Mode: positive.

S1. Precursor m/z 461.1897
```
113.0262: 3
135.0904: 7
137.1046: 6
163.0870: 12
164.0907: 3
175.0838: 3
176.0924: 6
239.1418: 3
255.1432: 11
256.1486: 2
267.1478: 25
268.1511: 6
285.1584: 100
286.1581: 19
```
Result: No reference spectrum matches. No confident formula. Precursor loses C6H8O6 to 285.1584. Retention time: 144 s.

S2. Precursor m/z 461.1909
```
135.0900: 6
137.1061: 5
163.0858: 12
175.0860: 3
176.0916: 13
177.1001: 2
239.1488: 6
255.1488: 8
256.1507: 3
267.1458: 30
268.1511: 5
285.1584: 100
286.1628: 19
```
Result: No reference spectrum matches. No confident formula. Precursor loses C6H8O6 to 285.1584. Retention time: 146 s.

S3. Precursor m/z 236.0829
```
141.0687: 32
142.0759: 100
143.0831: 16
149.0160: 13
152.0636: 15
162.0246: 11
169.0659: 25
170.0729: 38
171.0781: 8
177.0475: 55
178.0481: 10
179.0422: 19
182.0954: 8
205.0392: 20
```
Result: Ion C13H15ClNO+, likely [M+H]+ of C13H14ClNO; structure open. (p = 0.92). Retention time: 152 s.
Annotated peaks: 141.0687 = C11H9+ (C2H6ClNO lost); 149.0160 = C9H6Cl+ (C4H9NO lost); 170.0729 = C9H13ClN+ (C4H2O lost); 177.0475 = C11H10Cl+ (C2H5NO lost); 182.0954 = C13H12N+ (H3ClO lost); 205.0392 = C12H10ClO+ (CH5N lost)
Candidates for C13H14ClNO [M+H]+, with the chance of each: 52% 6-(2-chlorophenyl)-6-(methylamino)cyclohex-2-en-1-one, CNC1(c2ccccc2Cl)CCC=CC1=O; 48% something else

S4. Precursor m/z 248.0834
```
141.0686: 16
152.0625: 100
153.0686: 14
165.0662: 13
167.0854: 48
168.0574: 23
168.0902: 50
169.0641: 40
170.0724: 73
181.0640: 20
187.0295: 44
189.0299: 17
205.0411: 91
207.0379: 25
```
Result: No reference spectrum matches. Tentative formulas, best first: C14H15ClNO+ (score 0.25, explains 68%). Retention time: 155 s.

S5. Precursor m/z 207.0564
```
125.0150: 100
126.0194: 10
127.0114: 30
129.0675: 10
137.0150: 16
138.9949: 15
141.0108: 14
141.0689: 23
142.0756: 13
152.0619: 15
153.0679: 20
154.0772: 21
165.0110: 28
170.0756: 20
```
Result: Ion formula probably C12H12ClO+. (p = 0.54). Retention time: 159 s.
Annotated peaks: 125.0150 = C7H6Cl+ (C5H6O lost); 137.0150 = C8H6Cl+ (C4H6O lost); 138.9949 = C7H4ClO+ (C5H8 lost); 141.0108 = C7H6ClO+ (C5H6 lost); 141.0689 = C11H9+ (CH3ClO lost); 165.0110 = C9H6ClO+ (C3H6 lost)

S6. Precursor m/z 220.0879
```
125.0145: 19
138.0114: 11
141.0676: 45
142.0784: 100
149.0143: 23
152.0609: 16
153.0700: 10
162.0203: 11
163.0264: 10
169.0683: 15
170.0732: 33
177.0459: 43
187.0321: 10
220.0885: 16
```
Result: Ion formula probably C13H15ClN+. (p = 0.64). Retention time: 166 s.
Annotated peaks: 125.0145 = C7H6Cl+ (C6H9N lost); 138.0114 = C7H5ClN+ (C6H10 lost); 149.0143 = C9H6Cl+ (C4H9N lost); 170.0732 = C9H13ClN+ (C4H2 lost); 177.0459 = C11H10Cl+ (C2H5N lost); 220.0885 = precursor
Candidates, with the chance of each: 14% CN1CCC2=C(Cc3ccc(Cl)cc32)C1 as [M+H]+ (in silico); 4% Ketamine, CNC1(c2ccccc2Cl)CCCCC1=O as [M+H-H2O]+; 82% something else

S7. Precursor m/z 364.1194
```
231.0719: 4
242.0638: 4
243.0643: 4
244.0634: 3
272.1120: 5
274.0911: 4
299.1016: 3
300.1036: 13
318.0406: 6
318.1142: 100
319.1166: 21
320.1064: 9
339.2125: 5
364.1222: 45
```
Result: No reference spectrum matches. No confident formula. Precursor loses CH2O2 to 318.1142, CH2O2 + H2O to 300.1036. Retention time: 173 s.

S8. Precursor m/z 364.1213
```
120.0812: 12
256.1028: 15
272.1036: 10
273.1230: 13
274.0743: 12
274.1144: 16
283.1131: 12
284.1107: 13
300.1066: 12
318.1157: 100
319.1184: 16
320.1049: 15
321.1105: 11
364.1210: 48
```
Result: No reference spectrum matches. No confident formula. Precursor loses CH2O2 to 318.1157, CH2O2 + H2O to 300.1066. By mass alone: 120.0812 C8H10N+. Retention time: 184 s.

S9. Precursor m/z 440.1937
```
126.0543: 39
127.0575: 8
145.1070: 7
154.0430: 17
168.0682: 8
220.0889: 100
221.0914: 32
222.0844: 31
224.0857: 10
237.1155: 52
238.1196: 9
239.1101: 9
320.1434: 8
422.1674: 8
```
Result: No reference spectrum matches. No confident formula. Precursor loses C8H13NO5 to 237.1155. By mass alone: 145.1070 C5H13N4O+. Retention time: 185 s.

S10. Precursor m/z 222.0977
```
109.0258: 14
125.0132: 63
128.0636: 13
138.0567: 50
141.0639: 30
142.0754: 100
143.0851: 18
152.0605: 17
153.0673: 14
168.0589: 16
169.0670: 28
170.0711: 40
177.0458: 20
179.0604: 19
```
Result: Ion formula probably C8H16NO6+. This scan alone may not settle the call. Much of the strong signal is not assigned to this ion. Retention time: 205 s.

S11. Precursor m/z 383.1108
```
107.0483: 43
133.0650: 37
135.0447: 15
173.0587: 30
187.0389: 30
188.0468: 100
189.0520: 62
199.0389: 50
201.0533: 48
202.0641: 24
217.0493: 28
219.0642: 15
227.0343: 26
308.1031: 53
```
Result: Ion C21H19O7+, likely [M+H]+ of C21H18O7; structure open. (p = 0.80). Retention time: 208 s.
Annotated peaks: 107.0483 = C7H7O+; 133.0650 = C9H9O+; 135.0447 = C8H7O2+; 173.0587 = C11H9O2+; 187.0389 = C11H7O3+; 199.0389 = C12H7O3+; 201.0533 = C12H9O3+; 217.0493 = C12H9O4+; 219.0642 = C12H11O4+; 227.0343 = C13H7O4+

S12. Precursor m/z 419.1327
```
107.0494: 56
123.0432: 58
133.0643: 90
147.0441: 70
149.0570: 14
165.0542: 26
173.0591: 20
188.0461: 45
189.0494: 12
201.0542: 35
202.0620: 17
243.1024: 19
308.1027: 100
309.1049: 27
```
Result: Ion C21H23O9+, likely [M+H]+ of C21H22O9; structure open. (p = 0.86). Retention time: 208 s.
Annotated peaks: 107.0494 = C7H7O+; 123.0432 = C7H7O2+; 133.0643 = C9H9O+; 147.0441 = C9H7O2+; 165.0542 = C9H9O3+; 173.0591 = C11H9O2+; 201.0542 = C12H9O3+; 243.1024 = C15H15O3+
Candidates for C21H22O9 [M+H]+, with the chance of each: 48% Equol 7-O-glucuronide, O=C(O)C1OC(Oc2ccc3c(c2)OCC(c2ccc(O)cc2)C3)C(O)C(O)C1O; 11% Equol 4'-O-glucuronide, O=C(O)C1OC(Oc2ccc(C3COc4cc(O)ccc4C3)cc2)C(O)C(O)C1O; 41% something else

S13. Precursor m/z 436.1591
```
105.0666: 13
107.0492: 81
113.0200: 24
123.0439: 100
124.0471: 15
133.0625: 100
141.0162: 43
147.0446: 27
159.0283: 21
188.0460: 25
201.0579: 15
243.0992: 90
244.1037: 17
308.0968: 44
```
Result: Composition C21H26NO9+; not identified further. (p = 1.00). Retention time: 209 s.
Annotated peaks: 107.0492 = C7H7O+; 123.0439 = C7H7O2+; 147.0446 = C9H7O2+; 159.0283 = C6H7O5+; 243.0992 = C15H15O3+; 308.0968 = C11H18NO9+

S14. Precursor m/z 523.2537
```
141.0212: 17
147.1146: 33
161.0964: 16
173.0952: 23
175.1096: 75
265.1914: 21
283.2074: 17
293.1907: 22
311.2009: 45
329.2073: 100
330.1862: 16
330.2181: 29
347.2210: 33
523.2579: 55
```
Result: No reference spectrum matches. No confident formula. Precursor loses C6H8O6 to 347.2210. Retention time: 210 s.

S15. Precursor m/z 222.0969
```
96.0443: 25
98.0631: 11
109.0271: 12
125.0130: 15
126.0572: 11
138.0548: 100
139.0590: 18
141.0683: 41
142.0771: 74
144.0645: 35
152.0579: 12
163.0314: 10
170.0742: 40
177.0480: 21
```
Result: [M+H]+ of C8H15NO6; a weak lead is N-acetylglucosamine, CC(=O)NC1C(O)OC(CO)C(O)C1O or something close to it. Much of the strong signal is not assigned to this ion. Retention time: 216 s.

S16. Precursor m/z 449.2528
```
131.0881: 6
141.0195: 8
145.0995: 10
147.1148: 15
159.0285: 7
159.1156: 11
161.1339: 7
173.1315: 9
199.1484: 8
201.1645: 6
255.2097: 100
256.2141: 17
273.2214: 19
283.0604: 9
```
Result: Likely Androsterone glucuronide, CC12CCC3C(CCC4CC(OC5OC(C(=O)O)C(O)C(O)C5O)CCC43C)C1CCC2=O or a close isomer (C25H38O8, [M+H-H2O]+). This scan alone may not settle the call. (p = 0.73). Retention time: 225 s.
Annotated peaks: 145.0995 = C11H13+; 159.0285 = C6H7O5+; 159.1156 = C12H15+; 173.1315 = C13H17+; 199.1484 = C15H19+; 201.1645 = C15H21+; 255.2097 = C19H27+; 273.2214 = C19H29O+
Candidates for C25H38O8 [M+H-H2O]+, with the chance of each: 47% Androsterone glucuronide, CC12CCC3C(CCC4CC(OC5OC(C(=O)O)C(O)C(O)C5O)CCC43C)C1CCC2=O; 4% CC12CCC3C(CCC4CC(OC(=O)C(O)C(O)C(O)C(O)C=O)CCC43C)C1CCC2=O; 4% 5alpha-dihydrotestosterone 17-O-(beta-glucuronate), CC12CCC(=O)CC1CCC1C2CCC2(C)C(OC3OC(C(=O)O)C(O)C(O)C3O)CCC12; 45% something else

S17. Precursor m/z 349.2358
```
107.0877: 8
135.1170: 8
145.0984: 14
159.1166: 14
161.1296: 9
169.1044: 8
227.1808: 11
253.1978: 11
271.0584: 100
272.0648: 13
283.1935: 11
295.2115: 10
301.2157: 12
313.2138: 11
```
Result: Ion C21H33O4+, likely [M+H]+ of C21H32O4; structure open. Much of the strong signal is not assigned to this ion. Retention time: 234 s.

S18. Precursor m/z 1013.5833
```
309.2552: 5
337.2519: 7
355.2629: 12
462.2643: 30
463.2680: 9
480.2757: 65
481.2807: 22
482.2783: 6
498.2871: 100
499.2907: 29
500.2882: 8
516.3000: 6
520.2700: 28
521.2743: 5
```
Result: Ion formula probably C52H89N2O13S2+. This ion alone may not settle the call. (p = 0.82). Retention time: 260 s.

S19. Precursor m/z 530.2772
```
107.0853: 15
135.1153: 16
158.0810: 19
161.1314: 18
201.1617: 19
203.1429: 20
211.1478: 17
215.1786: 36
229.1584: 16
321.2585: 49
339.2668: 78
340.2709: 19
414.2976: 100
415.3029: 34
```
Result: Tentatively glycodeoxycholic acid 3-sulfate, CC(CCC(=O)NCC(=O)O)C1CCC2C3CCC4CC(OS(=O)(=O)O)CCC4(C)C3CC(O)C12C (C26H43NO8S, [M+H]+). Class: Steroids and steroid derivatives. (p = 0.55). Retention time: 262 s.
Annotated peaks: 107.0853 = C8H11+; 135.1153 = C10H15+; 158.0810 = C7H12NO3+; 161.1314 = C12H17+; 201.1617 = C15H21+; 203.1429 = C14H19O+; 211.1478 = C16H19+; 215.1786 = C16H23+; 229.1584 = C16H21O+; 339.2668 = C24H35O+
Candidates for C26H43NO8S [M+H]+, with the chance of each: 55% glycodeoxycholic acid 3-sulfate, CC(CCC(=O)NCC(=O)O)C1CCC2C3CCC4CC(OS(=O)(=O)O)CCC4(C)C3CC(O)C12C; 9% CC(CCC(=O)NCC(=O)O)C1CCC2C3C(O)CC4CC(OS(=O)(=O)O)CCC4(C)C3CCC12C; 5% glycochenodeoxycholic acid 7-sulfate, CC(CCC(=O)NCC(=O)O)C1CCC2C3C(OS(=O)(=O)O)CC4CC(O)CCC4(C)C3CCC12C; 31% something else

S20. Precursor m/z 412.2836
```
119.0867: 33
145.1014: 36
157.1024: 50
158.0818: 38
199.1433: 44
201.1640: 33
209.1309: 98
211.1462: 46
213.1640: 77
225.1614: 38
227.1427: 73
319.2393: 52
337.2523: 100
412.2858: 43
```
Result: Ion C26H38NO3+, likely [M+H-2H2O]+ of C26H41NO5; structure open. Class: Steroids and steroid derivatives. (p = 0.85). Retention time: 283 s.
Annotated peaks: 145.1014 = C11H13+; 158.0818 = C7H12NO3+; 201.1640 = C15H21+; 209.1309 = C16H17+; 211.1462 = C16H19+; 213.1640 = C16H21+; 225.1614 = C17H21+; 227.1427 = C16H19O+; 319.2393 = C24H31+ (C2H7NO3 lost); 337.2523 = C24H33O+ (C2H5NO2 lost); 412.2858 = precursor

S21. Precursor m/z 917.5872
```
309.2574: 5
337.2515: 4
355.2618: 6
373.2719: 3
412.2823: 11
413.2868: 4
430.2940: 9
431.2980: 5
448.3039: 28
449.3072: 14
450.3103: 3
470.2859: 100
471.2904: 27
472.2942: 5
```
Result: Ion formula probably C52H82N2NaO10+. (p = 0.72). Retention time: 291 s.
Annotated peaks: 309.2574 = C23H33+

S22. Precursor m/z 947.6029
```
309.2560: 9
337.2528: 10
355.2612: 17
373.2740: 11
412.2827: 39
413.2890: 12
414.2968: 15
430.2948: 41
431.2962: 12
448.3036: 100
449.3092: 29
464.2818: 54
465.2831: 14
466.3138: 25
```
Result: Ion formula probably C52H87N2O11S+. (p = 0.58). Retention time: 292 s.
Annotated peaks: 309.2560 = C23H33+; 355.2612 = C24H35O2+; 412.2827 = C26H38NO3+
Candidates for C52H86N2O11S [M+H]+, with the chance of each: 47% CC(CCC(=O)NCCS(=O)(=O)O)C1CCC2C3C(O)CC4CC(OC(=O)CNC(=O)CCC(C)C5CCC6C7C(O)CC8CC(O)CCC8(C)C7CC(O)C56C)CCC4(C)C3CCC12C; 53% something else

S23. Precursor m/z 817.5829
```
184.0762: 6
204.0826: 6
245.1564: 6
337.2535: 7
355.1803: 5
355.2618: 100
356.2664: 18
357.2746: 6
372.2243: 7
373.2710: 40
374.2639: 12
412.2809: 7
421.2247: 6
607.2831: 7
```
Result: Ion formula probably C48H81O10+. (p = 0.80). Retention time: 300 s.
Annotated peaks: 337.2535 = C24H33O+; 355.2618 = C24H35O2+; 373.2710 = C24H37O3+

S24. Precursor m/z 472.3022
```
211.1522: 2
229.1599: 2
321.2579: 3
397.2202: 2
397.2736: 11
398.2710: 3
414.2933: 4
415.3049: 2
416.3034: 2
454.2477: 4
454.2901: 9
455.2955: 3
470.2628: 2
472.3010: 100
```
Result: Tentatively glycodeoxycholic acid, CC(CCC(=O)NCC(=O)O)C1CCC2C3CCC4CC(O)CCC4(C)C3CC(O)C12C (C26H43NO5, [M+Na]+). (p = 0.59). Retention time: 308 s.
Annotated peaks: 229.1599 = C16H21O+; 321.2579 = C24H33+; 397.2736 = C26H37O3+ (H6NNaO2 lost); 398.2710 = C25H36NO3+ (CH7NaO2 lost); 414.2933 = C24H41NNaO3+ (C2H2O2 lost); 454.2901 = C26H41NNaO4+ (H2O lost); 472.3010 = precursor
Candidates for C26H43NO5 [M+Na]+, with the chance of each: 59% glycodeoxycholic acid, CC(CCC(=O)NCC(=O)O)C1CCC2C3CCC4CC(O)CCC4(C)C3CC(O)C12C; 3% CC(CCC(=O)NCC(=O)O)C1CCC2C3C(O)CC4CCCCC4(C)C3CC(O)C12C (in silico); 38% something else

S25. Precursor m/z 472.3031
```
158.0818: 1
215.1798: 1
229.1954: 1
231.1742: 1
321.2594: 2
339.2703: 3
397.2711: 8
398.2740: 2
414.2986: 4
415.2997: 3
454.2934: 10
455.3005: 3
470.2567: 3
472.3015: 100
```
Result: Tentatively glycodeoxycholic acid, CC(CCC(=O)NCC(=O)O)C1CCC2C3CCC4CC(O)CCC4(C)C3CC(O)C12C (C26H43NO5, [M+Na]+). (p = 0.61). Retention time: 310 s.
Annotated peaks: 158.0818 = C7H12NO3+; 215.1798 = C16H23+; 229.1954 = C17H25+; 231.1742 = C16H23O+; 321.2594 = C24H33+; 397.2711 = C24H38NaO3+ (C2H5NO2 lost); 454.2934 = C26H41NNaO4+ (H2O lost); 472.3015 = precursor
Candidates for C26H43NO5 [M+Na]+, with the chance of each: 61% glycodeoxycholic acid, CC(CCC(=O)NCC(=O)O)C1CCC2C3CCC4CC(O)CCC4(C)C3CC(O)C12C; 3% CC(CCC(=O)NCC(=O)O)C1CCC2C3C(O)CC4CCCCC4(C)C3CC(O)C12C (in silico); 36% something else

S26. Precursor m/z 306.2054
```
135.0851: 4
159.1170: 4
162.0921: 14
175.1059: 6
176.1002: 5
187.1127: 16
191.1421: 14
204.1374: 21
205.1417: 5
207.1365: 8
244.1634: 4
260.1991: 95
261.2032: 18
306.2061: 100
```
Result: Ion C18H28NO3+, likely [M+H]+ of C18H27NO3; structure open. (p = 0.90). Retention time: 395 s.
Annotated peaks: 162.0921 = C10H12NO+; 187.1127 = C13H15O+; 191.1421 = C13H19O+; 204.1374 = C13H18NO+; 207.1365 = C13H19O2+ (C5H9NO lost); 260.1991 = C17H26NO+ (CH2O2 lost); 306.2061 = precursor

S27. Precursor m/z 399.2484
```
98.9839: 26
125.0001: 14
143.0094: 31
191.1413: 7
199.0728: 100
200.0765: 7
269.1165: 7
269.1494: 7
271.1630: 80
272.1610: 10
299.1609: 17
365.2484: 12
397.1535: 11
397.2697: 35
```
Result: Tentatively Tri(butoxyethyl)phosphate, CCCCOCCOP(=O)(OCCOCCCC)OCCOCCCC (C18H39O7P, [M+H]+). (p = 0.58). Retention time: 436 s.
Annotated peaks: 98.9839 = H4O4P+; 125.0001 = C2H6O4P+; 143.0094 = C2H8O5P+; 191.1413 = C13H19O+; 199.0728 = C6H16O5P+; 269.1494 = C11H26O5P+; 299.1609 = C12H28O6P+
Candidates for C18H39O7P [M+H]+, with the chance of each: 65% Tri(butoxyethyl)phosphate, CCCCOCCOP(=O)(OCCOCCCC)OCCOCCCC; 19% tris[1-(2-methylpropoxy)ethyl] phosphate, CC(C)COC(C)OP(=O)(OC(C)OCC(C)C)OC(C)OCC(C)C; 16% something else

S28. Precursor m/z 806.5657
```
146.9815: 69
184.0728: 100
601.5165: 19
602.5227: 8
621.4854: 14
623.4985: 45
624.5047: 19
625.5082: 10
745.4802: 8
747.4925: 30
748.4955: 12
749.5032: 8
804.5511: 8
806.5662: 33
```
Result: Ion formula probably C44H82NNaO8P+. (p = 0.74). Retention time: 436 s.
Annotated peaks: 146.9815 = C2H5NaO4P+; 747.4925 = C41H73NaO8P+ (C3H9N lost); 749.5032 = C41H75NaO8P+ (C3H7N lost); 806.5662 = precursor

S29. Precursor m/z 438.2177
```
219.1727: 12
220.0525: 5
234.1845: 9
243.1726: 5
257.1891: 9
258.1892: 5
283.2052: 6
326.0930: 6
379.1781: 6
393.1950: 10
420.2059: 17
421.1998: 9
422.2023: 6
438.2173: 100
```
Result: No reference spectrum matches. Tentative formulas, best first: C27H33ClNO2+ (score 0.35, explains 82%); C25H29FN3O3+ (score 0.22, explains 86%). Precursor loses H2O to 420.2059, CH3NO to 393.1950. Retention time: 441 s.

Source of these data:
Source given for the study: animalia
Mass spectrometer: maXis
Preparation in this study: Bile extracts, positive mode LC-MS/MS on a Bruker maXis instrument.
Method: positive mode LC-MS/MS, maXis
Material: bile
Dataset: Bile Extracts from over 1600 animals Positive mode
